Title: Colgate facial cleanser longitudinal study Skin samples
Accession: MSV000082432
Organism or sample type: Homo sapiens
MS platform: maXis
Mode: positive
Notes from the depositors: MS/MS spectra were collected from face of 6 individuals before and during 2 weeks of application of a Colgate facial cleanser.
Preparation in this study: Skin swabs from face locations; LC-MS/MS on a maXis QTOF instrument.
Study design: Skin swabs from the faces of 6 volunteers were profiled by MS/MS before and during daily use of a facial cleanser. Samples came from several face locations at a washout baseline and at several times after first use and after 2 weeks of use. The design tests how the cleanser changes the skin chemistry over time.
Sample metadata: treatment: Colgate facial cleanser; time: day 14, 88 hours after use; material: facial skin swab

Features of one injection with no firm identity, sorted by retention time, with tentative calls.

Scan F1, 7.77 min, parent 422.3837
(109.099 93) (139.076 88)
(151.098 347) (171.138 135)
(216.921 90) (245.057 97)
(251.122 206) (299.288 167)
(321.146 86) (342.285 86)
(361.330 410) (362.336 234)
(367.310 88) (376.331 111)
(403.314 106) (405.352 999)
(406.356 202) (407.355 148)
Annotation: Best ion formula, uncertain: C23H52NO5+. This scan alone may not settle the call.

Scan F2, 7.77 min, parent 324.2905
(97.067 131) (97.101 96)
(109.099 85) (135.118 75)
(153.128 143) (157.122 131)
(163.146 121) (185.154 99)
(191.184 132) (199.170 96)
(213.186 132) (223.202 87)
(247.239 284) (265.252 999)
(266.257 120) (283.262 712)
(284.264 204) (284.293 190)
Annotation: Best ion formula, uncertain: C20H38NO2+.
Peak assignments: 283.262 = C18H35O2+; 265.252 = C18H33O+; 213.186 = C13H25O2+; 199.170 = C12H23O2+; 185.154 = C11H21O2+; 157.122 = C9H17O2+; 153.128 = C10H17O+; 97.101 = C7H13+

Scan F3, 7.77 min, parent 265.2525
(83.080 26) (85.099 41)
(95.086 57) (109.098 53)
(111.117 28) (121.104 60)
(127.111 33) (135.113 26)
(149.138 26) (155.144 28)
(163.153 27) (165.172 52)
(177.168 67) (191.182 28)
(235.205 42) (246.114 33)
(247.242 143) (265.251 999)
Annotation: The ion is C18H33O+.

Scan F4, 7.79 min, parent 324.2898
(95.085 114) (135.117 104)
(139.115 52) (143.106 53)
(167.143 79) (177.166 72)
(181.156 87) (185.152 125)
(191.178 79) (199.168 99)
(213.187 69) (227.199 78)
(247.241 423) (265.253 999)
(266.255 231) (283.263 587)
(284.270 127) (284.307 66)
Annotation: Best ion formula, uncertain: C20H38NO2+.
Peak assignments: 283.263 = C18H35O2+; 265.253 = C18H33O+; 247.241 = C18H31+; 227.199 = C14H27O2+; 199.168 = C12H23O2+; 191.178 = C14H23+; 185.152 = C11H21O2+; 167.143 = C11H19O+; 143.106 = C8H15O2+; 135.117 = C10H15+; 95.085 = C7H11+

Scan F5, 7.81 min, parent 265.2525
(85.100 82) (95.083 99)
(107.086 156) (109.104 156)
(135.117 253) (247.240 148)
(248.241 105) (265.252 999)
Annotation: Best ion formula, uncertain: C18H33O+.
Peak assignments: 265.252 = C18H33O+ (precursor); 247.240 = C18H31+; 135.117 = C10H15+; 107.086 = C8H11+; 85.100 = C6H13+

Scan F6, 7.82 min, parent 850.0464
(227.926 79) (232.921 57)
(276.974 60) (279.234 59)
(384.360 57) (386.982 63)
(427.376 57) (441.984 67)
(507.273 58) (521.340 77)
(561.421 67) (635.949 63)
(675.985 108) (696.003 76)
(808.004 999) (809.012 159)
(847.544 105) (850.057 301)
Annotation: Mass differences fit C3H6 to 808.004.

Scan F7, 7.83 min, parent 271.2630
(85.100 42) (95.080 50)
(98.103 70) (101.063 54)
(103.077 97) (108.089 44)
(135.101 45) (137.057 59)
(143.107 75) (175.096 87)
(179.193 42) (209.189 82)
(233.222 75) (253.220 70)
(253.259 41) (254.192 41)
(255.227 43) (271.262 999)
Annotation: The ion is C17H35O2+. This scan alone may not settle the call.

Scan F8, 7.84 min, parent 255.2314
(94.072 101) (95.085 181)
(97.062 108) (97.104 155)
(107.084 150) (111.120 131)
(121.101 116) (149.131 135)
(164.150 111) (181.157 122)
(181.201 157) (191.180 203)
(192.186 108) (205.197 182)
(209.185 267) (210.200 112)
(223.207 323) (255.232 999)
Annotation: Likely formula C16H30O2 ([M+H]+, ion C16H31O2+).
